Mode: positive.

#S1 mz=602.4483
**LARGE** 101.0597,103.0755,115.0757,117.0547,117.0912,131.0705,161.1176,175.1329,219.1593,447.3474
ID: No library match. No confident formula. Small ions: 161.1176 C8H17O3+, 131.0705 C6H11O3+, 117.0912 C6H13O2+, 117.0547 C5H9O3+, 115.0757 C6H11O2+, 103.0755 C5H11O2+, 101.0597 C5H9O2+. Retention 508 s.

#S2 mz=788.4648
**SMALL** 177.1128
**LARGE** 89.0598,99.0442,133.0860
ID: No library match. No confident formula. Small ions: 133.0860 C6H13O3+, 99.0442 C5H7O2+, 89.0598 C4H9O2+. Commonly read as 89.0598 (polyethylene glycol unit), though other structures fit. Retention 520 s.

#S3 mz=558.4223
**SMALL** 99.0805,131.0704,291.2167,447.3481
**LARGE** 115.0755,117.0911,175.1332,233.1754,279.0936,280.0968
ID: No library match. No confident formula. Small ions: 131.0704 C6H11O3+, 117.0911 C6H13O2+, 115.0755 C6H11O2+, 99.0805 C6H11O+. Retention 501 s.

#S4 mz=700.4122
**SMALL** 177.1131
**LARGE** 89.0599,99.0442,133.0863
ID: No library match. No confident formula. Small ions: 133.0863 C6H13O3+, 99.0442 C5H7O2+, 89.0599 C4H9O2+. Retention 523 s.

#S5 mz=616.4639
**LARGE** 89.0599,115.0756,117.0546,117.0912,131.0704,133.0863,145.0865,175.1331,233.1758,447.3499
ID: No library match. No confident formula. Small ions: 145.0865 C7H13O3+, 133.0863 C6H13O3+, 131.0704 C6H11O3+, 117.0912 C6H13O2+, 117.0546 C5H9O3+, 115.0756 C6H11O2+, 89.0599 C4H9O2+. Commonly read as 133.0863 (polyethylene glycol unit), 89.0599 (polyethylene glycol unit), though other structures fit. Retention 552 s.

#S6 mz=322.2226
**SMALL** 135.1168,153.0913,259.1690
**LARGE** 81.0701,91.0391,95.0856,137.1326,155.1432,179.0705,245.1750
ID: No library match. No confident formula. Small ions: 155.1432 C10H19O+, 95.0856 C7H11+, 91.0391 C3H7O3+, 81.0701 C6H9+. Retention 543 s.

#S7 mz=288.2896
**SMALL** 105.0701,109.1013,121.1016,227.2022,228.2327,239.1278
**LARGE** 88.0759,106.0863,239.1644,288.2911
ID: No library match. No confident formula. Small ions: 106.0863 C4H12NO2+, 88.0759 C4H10NO+. Retention 535 s.

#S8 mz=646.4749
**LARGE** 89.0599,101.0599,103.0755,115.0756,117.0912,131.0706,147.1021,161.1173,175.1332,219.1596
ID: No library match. No confident formula. Small ions: 161.1173 C8H17O3+, 147.1021 C7H15O3+, 131.0706 C6H11O3+, 117.0912 C6H13O2+, 115.0756 C6H11O2+, 103.0755 C5H11O2+, 101.0599 C5H9O2+, 89.0599 C4H9O2+. Commonly read as 89.0599 (polyethylene glycol unit), though other structures fit. Retention 505 s.

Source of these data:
Source given for the study: environmental samples
Instrument: Q Exactive
Extract: solid-phase extraction (PPL)
Setting: coral reef, Moorea
Material: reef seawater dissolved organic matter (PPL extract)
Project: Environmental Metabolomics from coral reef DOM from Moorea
